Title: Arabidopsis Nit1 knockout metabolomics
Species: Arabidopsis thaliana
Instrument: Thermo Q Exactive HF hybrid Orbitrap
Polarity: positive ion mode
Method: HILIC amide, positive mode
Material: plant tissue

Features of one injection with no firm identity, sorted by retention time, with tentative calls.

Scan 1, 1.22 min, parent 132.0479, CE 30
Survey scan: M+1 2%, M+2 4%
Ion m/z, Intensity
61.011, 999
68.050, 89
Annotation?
Composition C5H10NOS+; not identified further. Possibly formed in the source. Estimated probability 1.00.
Peak assignments: m/z 61.011 C2H5S+ loss of C3H5NO; m/z 68.050 C4H6N+ loss of CH4OS

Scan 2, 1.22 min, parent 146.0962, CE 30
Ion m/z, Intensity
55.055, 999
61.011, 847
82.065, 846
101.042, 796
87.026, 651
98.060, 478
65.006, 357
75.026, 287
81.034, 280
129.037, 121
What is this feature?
Tentative composition C10H12N+. Some main peaks are unassigned, so the spectrum may be mixed. The spectrum may be mixed.

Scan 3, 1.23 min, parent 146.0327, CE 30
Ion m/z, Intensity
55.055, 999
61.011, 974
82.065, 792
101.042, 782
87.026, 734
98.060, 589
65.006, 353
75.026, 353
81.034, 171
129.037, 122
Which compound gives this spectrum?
Fragments with one fitting formula: 81.034 C5H5O+. The spectrum may be mixed.

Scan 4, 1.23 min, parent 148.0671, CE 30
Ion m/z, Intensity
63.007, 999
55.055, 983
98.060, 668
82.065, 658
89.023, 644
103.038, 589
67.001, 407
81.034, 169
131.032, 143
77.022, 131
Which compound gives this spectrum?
Not annotated. The spectrum may be mixed.

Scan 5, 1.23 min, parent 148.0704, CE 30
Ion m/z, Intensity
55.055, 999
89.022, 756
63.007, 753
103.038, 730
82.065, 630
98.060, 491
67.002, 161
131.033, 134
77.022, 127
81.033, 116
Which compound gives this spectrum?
Tentative composition C6H12NOS+. The selected precursor is its M+2 isotope peak. The spectrum may be mixed.

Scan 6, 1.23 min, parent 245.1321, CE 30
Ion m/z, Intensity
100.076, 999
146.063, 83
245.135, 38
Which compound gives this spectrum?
Tentative composition C11H21N2O2S+. Estimated probability 0.56.
Peak assignments: m/z 100.076 C5H10NO+; m/z 146.063 C6H12NOS+ loss of C5H9NO

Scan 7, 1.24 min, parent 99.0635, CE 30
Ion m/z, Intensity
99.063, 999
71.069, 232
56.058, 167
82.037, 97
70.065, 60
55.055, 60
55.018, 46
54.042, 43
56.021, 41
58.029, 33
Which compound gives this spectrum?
Composition C5H8NO+; not identified further. The selected precursor is its M+1 isotope peak.

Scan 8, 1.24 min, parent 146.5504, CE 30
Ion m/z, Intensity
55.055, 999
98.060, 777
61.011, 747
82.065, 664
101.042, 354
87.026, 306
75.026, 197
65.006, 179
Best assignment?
Unknown. The spectrum may be mixed.

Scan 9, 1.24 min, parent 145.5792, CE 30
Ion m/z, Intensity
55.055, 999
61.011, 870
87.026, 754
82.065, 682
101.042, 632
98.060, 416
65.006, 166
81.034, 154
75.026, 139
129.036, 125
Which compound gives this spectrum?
No annotation.

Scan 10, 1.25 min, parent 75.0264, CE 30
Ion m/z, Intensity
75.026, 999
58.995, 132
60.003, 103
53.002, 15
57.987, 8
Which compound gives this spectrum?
Composition C3H7S+; not identified further. Possibly formed in the source. Estimated probability 0.98.
Peak assignments: m/z 58.995 C2H3S+ loss of CH4; m/z 75.026 C3H7S+ (precursor)

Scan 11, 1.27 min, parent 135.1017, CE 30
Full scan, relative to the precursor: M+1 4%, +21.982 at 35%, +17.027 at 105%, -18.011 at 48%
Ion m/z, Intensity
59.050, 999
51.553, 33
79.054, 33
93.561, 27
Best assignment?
Ion C6H15O3+, likely [M+H]+ of C6H14O3; structure open. Estimated probability 0.75.
Candidates for C6H14O3 [M+H]+, with the chance of each: Diglyme, COCCOCCOC: 0.14; 1,2,6-Hexanetriol, OCCCCC(O)CO: 0.11; poly(propylene glycol) macromolecule, CC(O)COC(C)CO: 0.04; other: 0.71
Peak assignments: m/z 59.050 C3H7O+ loss of C3H8O2

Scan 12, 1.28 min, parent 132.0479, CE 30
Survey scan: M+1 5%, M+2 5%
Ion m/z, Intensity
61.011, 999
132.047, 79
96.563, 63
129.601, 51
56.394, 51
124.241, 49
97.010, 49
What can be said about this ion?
Composition C5H10NOS+; not identified further. This scan alone may not settle the call. Estimated probability 0.98.
Peak assignments: m/z 61.011 C2H5S+ loss of C3H5NO; m/z 97.010 C5H5S+ loss of H2O + NH3; m/z 132.047 C5H10NOS+ (precursor)

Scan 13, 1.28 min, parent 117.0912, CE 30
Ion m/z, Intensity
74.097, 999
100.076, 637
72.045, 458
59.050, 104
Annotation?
Composition C6H13O2+; not identified further. This scan alone may not settle the call. Some main peaks are unassigned, so the spectrum may be mixed. The spectrum may be mixed.

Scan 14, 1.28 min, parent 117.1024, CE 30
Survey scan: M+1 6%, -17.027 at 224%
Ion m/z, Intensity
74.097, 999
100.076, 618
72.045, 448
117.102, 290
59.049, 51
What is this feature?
[M+H]+ of C5H12N2O, probably 1,1-diethylurea, CCN(CC)C(N)=O. Estimated probability 0.75.
Candidates for C5H12N2O [M+H]+, with the chance of each: 1,1-diethylurea, CCN(CC)C(N)=O: 0.75; other: 0.25
Peak assignments: m/z 59.049 C3H7O+ loss of C2H6N2; m/z 72.045 C3H6NO+ loss of C2H7N; m/z 74.097 C4H12N+ loss of HNCO; m/z 100.076 C5H10NO+ loss of NH3; m/z 117.102 C5H13N2O+ (precursor)

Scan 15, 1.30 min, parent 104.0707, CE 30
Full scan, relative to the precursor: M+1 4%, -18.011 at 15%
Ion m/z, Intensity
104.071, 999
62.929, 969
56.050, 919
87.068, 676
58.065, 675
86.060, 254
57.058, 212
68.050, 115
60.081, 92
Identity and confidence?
Ion C4H10NO2+, likely [M+H]+ of C4H9NO2; structure open. Estimated probability 0.94.
Peak assignments: m/z 56.050 C3H6N+ loss of CH4O2; m/z 58.065 C3H8N+ loss of CH2O2; m/z 60.081 C3H10N+ loss of CO2; m/z 68.050 C4H6N+ loss of 2 H2O; m/z 86.060 C4H8NO+ loss of H2O; m/z 104.071 C4H10NO2+ (precursor)
